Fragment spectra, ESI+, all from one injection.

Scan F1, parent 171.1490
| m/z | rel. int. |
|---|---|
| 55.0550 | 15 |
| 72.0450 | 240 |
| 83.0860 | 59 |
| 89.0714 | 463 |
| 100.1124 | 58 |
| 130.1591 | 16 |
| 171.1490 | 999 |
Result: Ion C9H19N2O+, likely [M+H]+ of C9H18N2O; structure open. Estimated probability 0.90. Elutes at 786 s.
Chance of each structure for C9H18N2O [M+H]+: 3-Cyclohexyl-1,1-dimethylurea, CN(C)C(=O)NC1CCCCC1 0.28 | something else 0.72
Peak assignments: 72.0450 = C3H6NO+ loss of C6H13N | 83.0860 = C6H11+ loss of C3H8N2O | 89.0714 = C3H9N2O+ loss of C6H10 | 100.1124 = C6H14N+ loss of C3H5NO | 171.1490 = C9H19N2O+ precursor

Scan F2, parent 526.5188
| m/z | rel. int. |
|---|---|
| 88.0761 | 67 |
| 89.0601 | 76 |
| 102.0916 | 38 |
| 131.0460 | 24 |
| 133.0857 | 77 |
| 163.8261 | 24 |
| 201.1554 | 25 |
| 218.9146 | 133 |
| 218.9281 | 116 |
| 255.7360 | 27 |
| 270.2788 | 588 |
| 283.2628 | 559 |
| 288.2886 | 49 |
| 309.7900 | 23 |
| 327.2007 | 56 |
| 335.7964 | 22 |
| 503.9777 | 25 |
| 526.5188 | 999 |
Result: Tentative composition C33H68NO3+. The call may need more than this one scan. Estimated probability 0.78. Elutes at 787 s.
Peak assignments: 88.0761 = C4H10NO+ | 102.0916 = C5H12NO+ | 270.2788 = C17H36NO+ | 283.2628 = C18H35O2+ | 526.5188 = C33H68NO3+ precursor

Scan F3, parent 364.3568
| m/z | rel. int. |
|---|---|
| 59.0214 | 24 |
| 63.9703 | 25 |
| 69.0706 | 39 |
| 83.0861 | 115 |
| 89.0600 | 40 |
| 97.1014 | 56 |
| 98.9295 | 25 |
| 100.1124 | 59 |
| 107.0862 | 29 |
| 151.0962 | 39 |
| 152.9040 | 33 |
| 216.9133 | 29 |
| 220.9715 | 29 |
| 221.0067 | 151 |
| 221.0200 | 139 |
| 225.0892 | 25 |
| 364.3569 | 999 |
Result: Ion formula C24H46NO+; adduct and structure open. A better scan would help confirm this. Elutes at 789 s.

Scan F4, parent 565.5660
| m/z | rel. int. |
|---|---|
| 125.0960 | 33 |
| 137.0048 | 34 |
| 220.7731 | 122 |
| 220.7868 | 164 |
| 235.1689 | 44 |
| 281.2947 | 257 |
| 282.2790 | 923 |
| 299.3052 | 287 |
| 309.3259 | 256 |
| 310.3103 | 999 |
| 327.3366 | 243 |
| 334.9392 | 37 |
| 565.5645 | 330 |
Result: [M+H]+ of C36H72N2O2; probably N-[2-(hexadecanoylamino)ethyl]octadecanamide, CCCCCCCCCCCCCCCCCC(=O)NCCNC(=O)CCCCCCCCCCCCCCC or a near isomer. Likely class: Fatty Acyls. Estimated probability 0.73. Elutes at 790 s.
Chance of each structure for C36H72N2O2 [M+H]+: N-[2-(hexadecanoylamino)ethyl]octadecanamide, CCCCCCCCCCCCCCCCCC(=O)NCCNC(=O)CCCCCCCCCCCCCCC 0.73 | something else 0.27
Peak assignments: 235.1689 = C15H23O2+ | 281.2947 = C18H37N2+ | 282.2790 = C18H36NO+ | 299.3052 = C18H39N2O+ | 310.3103 = C20H40NO+ | 327.3366 = C20H43N2O+ | 565.5645 = C36H73N2O2+ precursor

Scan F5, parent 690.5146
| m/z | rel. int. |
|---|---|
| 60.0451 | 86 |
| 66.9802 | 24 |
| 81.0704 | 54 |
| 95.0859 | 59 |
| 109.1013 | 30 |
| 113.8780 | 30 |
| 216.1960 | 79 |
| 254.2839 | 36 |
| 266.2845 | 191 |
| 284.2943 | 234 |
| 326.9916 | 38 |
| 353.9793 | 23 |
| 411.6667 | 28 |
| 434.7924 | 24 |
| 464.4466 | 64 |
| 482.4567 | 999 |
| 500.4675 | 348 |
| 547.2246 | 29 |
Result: Likely the lipid HexCer 31:1;O4 (C37H71NO10, [M+H]+). Estimated probability 0.79. Elutes at 791 s.
Peak assignments: 60.0451 = C2H6NO+ | 81.0704 = C6H9+ | 95.0859 = C7H11+ | 216.1960 = C12H26NO2+ | 266.2845 = C18H36N+ | 284.2943 = C18H38NO+ | 464.4466 = C30H58NO2+ | 482.4567 = C30H60NO3+ | 500.4675 = C30H62NO4+

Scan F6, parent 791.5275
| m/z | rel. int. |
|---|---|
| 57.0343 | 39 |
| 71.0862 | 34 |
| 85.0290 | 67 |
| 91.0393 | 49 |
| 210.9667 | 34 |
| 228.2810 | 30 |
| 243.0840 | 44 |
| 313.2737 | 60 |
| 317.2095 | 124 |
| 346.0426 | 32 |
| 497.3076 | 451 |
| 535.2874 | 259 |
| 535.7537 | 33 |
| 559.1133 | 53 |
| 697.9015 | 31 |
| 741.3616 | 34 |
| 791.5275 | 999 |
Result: Tentative composition C43H76NaO11+. Estimated probability 0.68. Elutes at 791 s.
Peak assignments: 57.0343 = C3H5O+ | 71.0862 = C5H11+ | 85.0290 = C4H5O2+ | 91.0393 = C3H7O3+ | 243.0840 = C9H16NaO6+ | 313.2737 = C19H37O3+ | 317.2095 = C18H30NaO3+ | 535.2874 = C27H44NaO9+ | 791.5275 = C43H76NaO11+ precursor

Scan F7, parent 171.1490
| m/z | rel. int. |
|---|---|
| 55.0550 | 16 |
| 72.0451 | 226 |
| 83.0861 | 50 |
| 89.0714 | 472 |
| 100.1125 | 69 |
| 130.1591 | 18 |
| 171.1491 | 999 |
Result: Ion C9H19N2O+, likely [M+H]+ of C9H18N2O; structure open. Estimated probability 0.89. Elutes at 792 s.
Chance of each structure for C9H18N2O [M+H]+: 3-Cyclohexyl-1,1-dimethylurea, CN(C)C(=O)NC1CCCCC1 0.28 | something else 0.72
Peak assignments: 72.0451 = C3H6NO+ loss of C6H13N | 83.0861 = C6H11+ loss of C3H8N2O | 89.0714 = C3H9N2O+ loss of C6H10 | 100.1125 = C6H14N+ loss of C3H5NO | 171.1491 = C9H19N2O+ precursor

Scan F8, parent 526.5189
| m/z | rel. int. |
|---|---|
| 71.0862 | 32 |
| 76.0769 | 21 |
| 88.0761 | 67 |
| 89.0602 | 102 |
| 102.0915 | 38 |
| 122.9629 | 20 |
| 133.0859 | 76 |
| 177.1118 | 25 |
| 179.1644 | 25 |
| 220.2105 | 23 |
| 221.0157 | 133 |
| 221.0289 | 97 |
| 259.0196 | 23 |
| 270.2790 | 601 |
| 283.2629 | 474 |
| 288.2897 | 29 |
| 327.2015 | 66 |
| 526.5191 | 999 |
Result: Tentative composition C33H68NO3+. Estimated probability 0.77. Elutes at 793 s.
Peak assignments: 71.0862 = C5H11+ | 88.0761 = C4H10NO+ | 102.0915 = C5H12NO+ | 270.2790 = C17H36NO+ | 283.2629 = C18H35O2+ | 288.2897 = C17H38NO2+ | 526.5191 = C33H68NO3+ precursor

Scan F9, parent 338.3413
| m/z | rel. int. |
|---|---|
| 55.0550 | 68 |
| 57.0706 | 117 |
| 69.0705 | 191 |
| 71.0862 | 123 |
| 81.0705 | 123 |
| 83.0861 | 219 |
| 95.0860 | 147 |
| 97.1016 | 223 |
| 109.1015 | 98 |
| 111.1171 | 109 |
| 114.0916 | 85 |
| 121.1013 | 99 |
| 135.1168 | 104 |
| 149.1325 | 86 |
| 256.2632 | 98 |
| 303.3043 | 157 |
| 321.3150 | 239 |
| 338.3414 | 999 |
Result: Ion C22H44NO+, likely [M+H]+ of C22H43NO; structure open. Likely class: Fatty Acyls. Estimated probability 0.95. Elutes at 793 s.
Peak assignments: 55.0550 = C4H7+ | 57.0706 = C4H9+ | 69.0705 = C5H9+ | 71.0862 = C5H11+ | 81.0705 = C6H9+ | 83.0861 = C6H11+ | 95.0860 = C7H11+ | 97.1016 = C7H13+ | 109.1015 = C8H13+ | 111.1171 = C8H15+ | 114.0916 = C6H12NO+ | 121.1013 = C9H13+ | 135.1168 = C10H15+ | 149.1325 = C11H17+ | 256.2632 = C16H34NO+ loss of C6H10 | 303.3043 = C22H39+ loss of H2O + NH3 | 321.3150 = C22H41O+ loss of NH3 | 338.3414 = C22H44NO+ precursor

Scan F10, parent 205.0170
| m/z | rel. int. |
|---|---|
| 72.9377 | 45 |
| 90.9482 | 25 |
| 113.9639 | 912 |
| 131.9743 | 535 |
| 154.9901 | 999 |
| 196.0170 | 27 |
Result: Reads as iron adduct ion (FeC7H9N4+). Estimated probability 0.87. Elutes at 794 s.

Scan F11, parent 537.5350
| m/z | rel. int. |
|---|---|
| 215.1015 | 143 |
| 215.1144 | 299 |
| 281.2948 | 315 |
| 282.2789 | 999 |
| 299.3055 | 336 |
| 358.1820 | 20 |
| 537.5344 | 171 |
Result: [M+H]+ of C34H68N2O2; probably N-[2-(hexadecanoylamino)ethyl]hexadecanamide, CCCCCCCCCCCCCCCC(=O)NCCNC(=O)CCCCCCCCCCCCCCC or a near isomer. Likely class: Fatty Acyls. Estimated probability 0.70. Elutes at 795 s.
Chance of each structure for C34H68N2O2 [M+H]+: N-[2-(hexadecanoylamino)ethyl]hexadecanamide, CCCCCCCCCCCCCCCC(=O)NCCNC(=O)CCCCCCCCCCCCCCC 0.70 | 2-hexyl-N-[2-(2-hexyldecanoylamino)ethyl]decanamide, CCCCCCCCC(CCCCCC)C(=O)NCCNC(=O)C(CCCCCC)CCCCCCCC 0.04 | something else 0.26
Peak assignments: 281.2948 = C18H37N2+ | 282.2789 = C18H36NO+ | 299.3055 = C18H39N2O+ | 537.5344 = C34H69N2O2+ precursor

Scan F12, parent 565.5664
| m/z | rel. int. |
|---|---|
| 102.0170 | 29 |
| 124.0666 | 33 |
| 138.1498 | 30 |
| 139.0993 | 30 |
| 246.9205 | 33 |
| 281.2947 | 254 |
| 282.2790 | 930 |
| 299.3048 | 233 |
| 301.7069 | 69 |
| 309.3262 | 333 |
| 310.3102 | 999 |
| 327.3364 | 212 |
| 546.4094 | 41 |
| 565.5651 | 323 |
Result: [M+H]+ of C36H72N2O2; probably N-[2-(hexadecanoylamino)ethyl]octadecanamide, CCCCCCCCCCCCCCCCCC(=O)NCCNC(=O)CCCCCCCCCCCCCCC or a near isomer. Likely class: Fatty Acyls. Estimated probability 0.73. Elutes at 796 s.
Chance of each structure for C36H72N2O2 [M+H]+: N-[2-(hexadecanoylamino)ethyl]octadecanamide, CCCCCCCCCCCCCCCCCC(=O)NCCNC(=O)CCCCCCCCCCCCCCC 0.73 | something else 0.27
Peak assignments: 281.2947 = C18H37N2+ | 282.2790 = C18H36NO+ | 309.3262 = C20H41N2+ | 310.3102 = C20H40NO+ | 565.5651 = C36H73N2O2+ precursor

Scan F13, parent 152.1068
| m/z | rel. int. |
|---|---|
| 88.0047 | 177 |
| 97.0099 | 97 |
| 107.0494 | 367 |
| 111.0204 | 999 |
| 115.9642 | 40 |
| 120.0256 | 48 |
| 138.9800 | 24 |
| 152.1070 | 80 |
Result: Tentative composition C9H14NO+. Much of the strong signal is not assigned to this ion. Elutes at 797 s.

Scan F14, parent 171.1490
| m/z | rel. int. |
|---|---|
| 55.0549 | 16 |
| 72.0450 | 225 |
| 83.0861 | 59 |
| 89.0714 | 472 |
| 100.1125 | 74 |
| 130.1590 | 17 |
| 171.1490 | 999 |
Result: Ion C9H19N2O+, likely [M+H]+ of C9H18N2O; structure open. Estimated probability 0.89. Elutes at 798 s.
Chance of each structure for C9H18N2O [M+H]+: 3-Cyclohexyl-1,1-dimethylurea, CN(C)C(=O)NC1CCCCC1 0.28 | something else 0.72
Peak assignments: 72.0450 = C3H6NO+ loss of C6H13N | 83.0861 = C6H11+ loss of C3H8N2O | 89.0714 = C3H9N2O+ loss of C6H10 | 100.1125 = C6H14N+ loss of C3H5NO | 171.1490 = C9H19N2O+ precursor

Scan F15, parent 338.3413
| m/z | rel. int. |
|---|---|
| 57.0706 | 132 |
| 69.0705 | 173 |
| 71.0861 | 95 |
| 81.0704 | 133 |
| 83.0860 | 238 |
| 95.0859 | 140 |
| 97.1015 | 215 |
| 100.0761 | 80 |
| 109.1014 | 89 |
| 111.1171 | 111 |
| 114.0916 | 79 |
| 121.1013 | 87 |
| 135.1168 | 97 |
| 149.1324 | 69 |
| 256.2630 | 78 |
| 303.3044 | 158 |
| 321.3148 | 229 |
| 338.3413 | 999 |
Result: Ion C22H44NO+, likely [M+H]+ of C22H43NO; structure open. Likely class: Fatty Acyls. Estimated probability 0.95. Elutes at 799 s.
Peak assignments: 57.0706 = C4H9+ | 69.0705 = C5H9+ | 71.0861 = C5H11+ | 81.0704 = C6H9+ | 83.0860 = C6H11+ | 95.0859 = C7H11+ | 97.1015 = C7H13+ | 100.0761 = C5H10NO+ | 109.1014 = C8H13+ | 111.1171 = C8H15+ | 114.0916 = C6H12NO+ | 121.1013 = C9H13+ | 135.1168 = C10H15+ | 149.1324 = C11H17+ | 256.2630 = C16H34NO+ loss of C6H10 | 303.3044 = C22H39+ loss of H2O + NH3 | 321.3148 = C22H41O+ loss of NH3 | 338.3413 = C22H44NO+ precursor

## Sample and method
Source given for the study: environmental samples
Method: laboratory 8
Material: algae extract 45% in marine DOM
Extract: PPL solid-phase extraction
Title: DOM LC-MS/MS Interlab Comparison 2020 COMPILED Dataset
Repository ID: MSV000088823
